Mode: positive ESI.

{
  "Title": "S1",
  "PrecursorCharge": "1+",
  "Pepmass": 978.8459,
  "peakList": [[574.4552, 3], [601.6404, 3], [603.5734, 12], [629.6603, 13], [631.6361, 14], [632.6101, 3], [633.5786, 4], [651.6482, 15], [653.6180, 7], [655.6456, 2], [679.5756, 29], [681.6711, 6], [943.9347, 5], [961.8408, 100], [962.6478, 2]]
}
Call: Ion formula probably C63H112NO6+. RT = 70.6 min

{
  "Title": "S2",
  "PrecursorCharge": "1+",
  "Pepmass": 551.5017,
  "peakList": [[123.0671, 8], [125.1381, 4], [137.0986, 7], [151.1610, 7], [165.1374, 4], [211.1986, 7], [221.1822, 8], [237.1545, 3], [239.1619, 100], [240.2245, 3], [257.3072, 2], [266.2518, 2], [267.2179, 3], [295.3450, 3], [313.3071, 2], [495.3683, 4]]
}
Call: Ion formula C35H67O4+; adduct and structure open. A better scan would help confirm this. RT = 70.8 min

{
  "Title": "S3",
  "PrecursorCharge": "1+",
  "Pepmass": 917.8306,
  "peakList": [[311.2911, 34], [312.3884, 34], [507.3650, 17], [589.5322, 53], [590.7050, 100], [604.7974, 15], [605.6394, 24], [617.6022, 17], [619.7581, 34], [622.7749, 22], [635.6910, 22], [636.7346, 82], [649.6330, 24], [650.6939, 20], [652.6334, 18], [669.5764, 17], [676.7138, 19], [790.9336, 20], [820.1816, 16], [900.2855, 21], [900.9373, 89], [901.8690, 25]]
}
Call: Ion formula probably C57H109N2O6+. This ion alone may not settle the call. RT = 71.0 min

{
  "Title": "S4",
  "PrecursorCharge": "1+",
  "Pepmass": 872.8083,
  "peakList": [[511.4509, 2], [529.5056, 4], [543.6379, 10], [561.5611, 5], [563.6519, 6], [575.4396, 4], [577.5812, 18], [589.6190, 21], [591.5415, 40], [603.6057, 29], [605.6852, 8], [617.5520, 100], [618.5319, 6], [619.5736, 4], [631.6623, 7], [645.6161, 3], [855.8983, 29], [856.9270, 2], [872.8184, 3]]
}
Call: Ion formula probably C56H106NO5+. Estimated probability 0.53. RT = 71.1 min.
Annotated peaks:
- 617.5520 C40H73O4+
- 603.6057 C41H79O2+
- 563.6519 C40H83+
- 561.5611 C38H73O2+

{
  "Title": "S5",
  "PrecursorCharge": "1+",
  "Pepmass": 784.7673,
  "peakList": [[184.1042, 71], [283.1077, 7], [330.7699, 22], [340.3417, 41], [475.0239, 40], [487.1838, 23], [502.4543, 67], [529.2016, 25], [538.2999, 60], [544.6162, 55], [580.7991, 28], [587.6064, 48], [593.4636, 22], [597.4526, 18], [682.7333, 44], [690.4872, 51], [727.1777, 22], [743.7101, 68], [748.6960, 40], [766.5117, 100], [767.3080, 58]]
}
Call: Ion formula probably C49H100NO5+. The selected precursor is its M+2 isotope peak. RT = 71.2 min

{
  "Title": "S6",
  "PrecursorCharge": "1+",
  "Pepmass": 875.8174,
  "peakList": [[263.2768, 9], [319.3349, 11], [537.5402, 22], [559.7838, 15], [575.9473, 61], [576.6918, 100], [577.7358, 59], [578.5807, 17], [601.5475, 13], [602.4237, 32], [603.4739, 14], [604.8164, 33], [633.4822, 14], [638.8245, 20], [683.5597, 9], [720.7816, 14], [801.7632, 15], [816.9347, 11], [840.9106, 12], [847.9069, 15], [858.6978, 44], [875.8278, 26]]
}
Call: Ion formula probably C55H107N2O5+. This ion alone may not settle the call. RT = 71.3 min

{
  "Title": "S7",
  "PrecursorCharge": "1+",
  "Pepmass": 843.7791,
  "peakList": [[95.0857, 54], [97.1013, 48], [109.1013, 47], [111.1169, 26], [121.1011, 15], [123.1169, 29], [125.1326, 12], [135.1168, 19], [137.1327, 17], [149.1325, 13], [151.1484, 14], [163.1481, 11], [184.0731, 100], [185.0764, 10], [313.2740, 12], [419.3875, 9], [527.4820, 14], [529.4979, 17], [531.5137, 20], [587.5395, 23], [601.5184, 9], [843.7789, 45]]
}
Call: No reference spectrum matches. No formula scored well. Fragments with one fitting formula: 163.1481 C12H19+, 151.1484 C11H19+, 149.1325 C11H17+, 137.1327 C10H17+, 135.1168 C10H15+, 125.1326 C9H17+, 123.1169 C9H15+, 121.1011 C9H13+, 111.1169 C8H15+, 109.1013 C8H13+, 97.1013 C7H13+, 95.0857 C7H11+. RT = 71.4 min

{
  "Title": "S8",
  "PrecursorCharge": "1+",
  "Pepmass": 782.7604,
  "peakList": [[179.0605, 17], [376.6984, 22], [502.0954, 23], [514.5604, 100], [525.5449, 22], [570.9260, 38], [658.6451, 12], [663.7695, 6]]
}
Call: Ion formula probably C49H100NO5+. A better scan would help confirm this. RT = 71.4 min

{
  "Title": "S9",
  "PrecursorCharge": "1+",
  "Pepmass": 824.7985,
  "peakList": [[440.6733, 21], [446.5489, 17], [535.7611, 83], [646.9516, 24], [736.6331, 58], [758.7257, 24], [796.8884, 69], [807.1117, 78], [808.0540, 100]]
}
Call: Ion formula probably C52H104NO5+. The selected precursor is its M+2 isotope peak. RT = 71.6 min

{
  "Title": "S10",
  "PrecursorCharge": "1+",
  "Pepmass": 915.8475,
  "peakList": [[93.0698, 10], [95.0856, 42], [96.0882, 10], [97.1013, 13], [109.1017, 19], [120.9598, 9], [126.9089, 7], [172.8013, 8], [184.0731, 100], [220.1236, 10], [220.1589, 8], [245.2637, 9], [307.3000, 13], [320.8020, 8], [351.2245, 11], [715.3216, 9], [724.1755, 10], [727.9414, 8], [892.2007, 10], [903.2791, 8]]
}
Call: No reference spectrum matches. No formula scored well. Fragments with one fitting formula: 109.1017 C8H13+, 97.1013 C7H13+, 95.0856 C7H11+, 93.0698 C7H9+. RT = 71.7 min

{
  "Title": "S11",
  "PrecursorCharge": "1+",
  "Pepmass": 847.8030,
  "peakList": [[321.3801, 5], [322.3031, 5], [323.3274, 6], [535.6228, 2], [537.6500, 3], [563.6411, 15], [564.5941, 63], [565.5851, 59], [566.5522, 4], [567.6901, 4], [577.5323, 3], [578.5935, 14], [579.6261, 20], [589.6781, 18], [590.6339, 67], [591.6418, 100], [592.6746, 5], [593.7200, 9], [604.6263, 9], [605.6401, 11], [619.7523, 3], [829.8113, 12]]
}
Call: Ion formula probably C55H105O5+. The selected precursor is its M+2 isotope peak. RT = 72.0 min

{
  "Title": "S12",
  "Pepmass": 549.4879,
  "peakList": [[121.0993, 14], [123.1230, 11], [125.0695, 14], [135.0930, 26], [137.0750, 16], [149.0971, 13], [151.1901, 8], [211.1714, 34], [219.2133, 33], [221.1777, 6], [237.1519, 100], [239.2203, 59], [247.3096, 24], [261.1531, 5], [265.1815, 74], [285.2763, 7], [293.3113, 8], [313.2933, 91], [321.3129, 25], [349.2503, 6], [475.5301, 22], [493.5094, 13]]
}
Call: Ion formula C35H65O4+; adduct and structure open. A better scan would help confirm this. RT = 72.0 min

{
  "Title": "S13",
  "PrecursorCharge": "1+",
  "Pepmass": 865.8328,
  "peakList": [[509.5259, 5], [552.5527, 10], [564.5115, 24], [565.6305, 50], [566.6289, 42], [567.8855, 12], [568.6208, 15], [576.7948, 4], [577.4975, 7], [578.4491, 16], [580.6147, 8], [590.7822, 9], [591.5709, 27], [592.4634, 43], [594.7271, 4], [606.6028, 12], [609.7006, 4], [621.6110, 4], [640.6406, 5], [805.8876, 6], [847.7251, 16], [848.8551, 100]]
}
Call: Ion formula probably C54H109N2O5+. This ion alone may not settle the call. RT = 72.1 min

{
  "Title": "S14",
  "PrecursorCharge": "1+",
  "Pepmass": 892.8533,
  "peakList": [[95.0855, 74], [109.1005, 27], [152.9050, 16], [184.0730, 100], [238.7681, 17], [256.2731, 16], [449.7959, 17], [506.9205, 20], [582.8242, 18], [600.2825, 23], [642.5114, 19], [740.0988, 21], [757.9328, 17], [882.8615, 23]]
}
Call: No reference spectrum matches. No formula scored well. Fragments with one fitting formula: 109.1005 C8H13+, 95.0855 C7H11+. RT = 72.3 min

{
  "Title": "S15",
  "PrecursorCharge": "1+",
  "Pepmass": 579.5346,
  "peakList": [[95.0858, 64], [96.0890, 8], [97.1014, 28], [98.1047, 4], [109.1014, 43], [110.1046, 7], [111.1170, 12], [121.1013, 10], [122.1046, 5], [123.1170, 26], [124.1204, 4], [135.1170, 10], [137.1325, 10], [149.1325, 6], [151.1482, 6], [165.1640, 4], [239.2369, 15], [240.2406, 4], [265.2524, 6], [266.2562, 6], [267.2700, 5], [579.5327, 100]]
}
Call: Ion formula probably C37H71O4+. A better scan would help confirm this. Estimated probability 0.79. RT = 72.6 min.
Annotated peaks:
- 579.5327 precursor
- 265.2524 C18H33O+
- 239.2369 C16H31O+
- 165.1640 C12H21+
- 151.1482 C11H19+
- 149.1325 C11H17+
- 137.1325 C10H17+
- 135.1170 C10H15+
- 123.1170 C9H15+
- 121.1013 C9H13+
- 111.1170 C8H15+
- 109.1014 C8H13+
- 97.1014 C7H13+
- 95.0858 C7H11+

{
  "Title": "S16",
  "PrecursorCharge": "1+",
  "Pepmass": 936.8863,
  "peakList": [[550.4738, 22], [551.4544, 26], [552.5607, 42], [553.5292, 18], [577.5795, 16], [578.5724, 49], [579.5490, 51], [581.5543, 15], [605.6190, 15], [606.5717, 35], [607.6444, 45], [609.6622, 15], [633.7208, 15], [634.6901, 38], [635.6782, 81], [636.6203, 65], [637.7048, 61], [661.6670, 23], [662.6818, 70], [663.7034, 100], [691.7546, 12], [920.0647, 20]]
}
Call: Ion formula probably C59H116NO6+. The selected precursor is its M+2 isotope peak. RT = 72.7 min

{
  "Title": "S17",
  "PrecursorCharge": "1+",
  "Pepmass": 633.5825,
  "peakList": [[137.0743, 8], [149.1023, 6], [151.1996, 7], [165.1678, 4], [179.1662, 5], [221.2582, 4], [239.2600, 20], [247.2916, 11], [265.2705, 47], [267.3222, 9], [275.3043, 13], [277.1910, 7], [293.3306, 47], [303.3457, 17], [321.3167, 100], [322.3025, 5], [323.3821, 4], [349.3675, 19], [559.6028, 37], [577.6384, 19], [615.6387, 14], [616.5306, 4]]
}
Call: Ion formula probably C41H77O4+. RT = 73.0 min

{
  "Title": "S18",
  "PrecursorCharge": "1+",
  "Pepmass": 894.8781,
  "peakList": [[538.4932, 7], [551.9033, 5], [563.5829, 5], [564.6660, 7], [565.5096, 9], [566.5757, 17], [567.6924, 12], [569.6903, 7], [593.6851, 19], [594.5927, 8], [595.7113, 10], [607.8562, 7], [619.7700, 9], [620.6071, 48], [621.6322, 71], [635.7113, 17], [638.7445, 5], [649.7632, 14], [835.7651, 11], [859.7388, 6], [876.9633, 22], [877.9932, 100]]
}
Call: Ion formula probably C57H114NO5+. The selected precursor is its M+2 isotope peak. RT = 73.1 min

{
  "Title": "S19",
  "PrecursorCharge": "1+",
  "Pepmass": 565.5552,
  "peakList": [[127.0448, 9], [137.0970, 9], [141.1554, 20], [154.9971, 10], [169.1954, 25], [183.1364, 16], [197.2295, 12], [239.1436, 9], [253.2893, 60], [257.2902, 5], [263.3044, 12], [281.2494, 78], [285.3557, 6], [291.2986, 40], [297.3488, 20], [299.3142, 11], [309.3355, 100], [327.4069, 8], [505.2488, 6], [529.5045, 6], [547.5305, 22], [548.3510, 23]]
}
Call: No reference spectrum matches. No formula scored well. Fragments with one fitting formula: 169.1954 C12H25+, 137.0970 C9H13O+. RT = 73.2 min

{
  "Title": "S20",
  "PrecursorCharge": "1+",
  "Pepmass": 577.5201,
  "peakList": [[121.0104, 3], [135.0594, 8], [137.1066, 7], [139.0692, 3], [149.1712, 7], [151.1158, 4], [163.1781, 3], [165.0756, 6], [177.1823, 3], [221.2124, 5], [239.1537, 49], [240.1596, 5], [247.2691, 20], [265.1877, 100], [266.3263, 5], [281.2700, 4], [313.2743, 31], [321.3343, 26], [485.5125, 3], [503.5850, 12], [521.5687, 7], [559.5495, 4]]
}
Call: Ion formula C37H69O4+; adduct and structure open. A better scan would help confirm this. RT = 73.4 min

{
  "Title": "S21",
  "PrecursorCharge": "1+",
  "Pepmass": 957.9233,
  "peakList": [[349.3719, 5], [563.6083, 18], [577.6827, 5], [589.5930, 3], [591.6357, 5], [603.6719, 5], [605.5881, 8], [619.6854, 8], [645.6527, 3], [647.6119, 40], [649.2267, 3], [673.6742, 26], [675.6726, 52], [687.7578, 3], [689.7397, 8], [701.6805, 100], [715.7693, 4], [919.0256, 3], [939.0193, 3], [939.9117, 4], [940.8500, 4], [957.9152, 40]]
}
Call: Ion formula probably C63H121O5+. RT = 74.2 min

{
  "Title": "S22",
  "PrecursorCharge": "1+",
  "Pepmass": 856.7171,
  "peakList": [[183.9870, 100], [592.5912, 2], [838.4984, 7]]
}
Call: Ion formula probably C50H99NO7P+. A better scan would help confirm this. RT = 74.3 min

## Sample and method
Organism: Homo sapiens
Acquired on: LTQ Orbitrap Velos
Preparation in this study: MPLEx chloroform/methanol extraction of cell monolayers; lipid (organic) phase analysed by LC-MS/MS on an LTQ Orbitrap Velos, positive mode, C18 (HSST3) column.
Treatment: pandemic H1N1 influenza virus (Cal04)
Strain: Calu-3
Extract: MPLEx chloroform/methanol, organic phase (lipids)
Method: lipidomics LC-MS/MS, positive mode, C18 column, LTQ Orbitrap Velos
Material: cultured lung cells, lipid extract
Time: 12 h
Title: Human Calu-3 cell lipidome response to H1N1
Keywords: omics, lipidomics, H7N9
MassIVE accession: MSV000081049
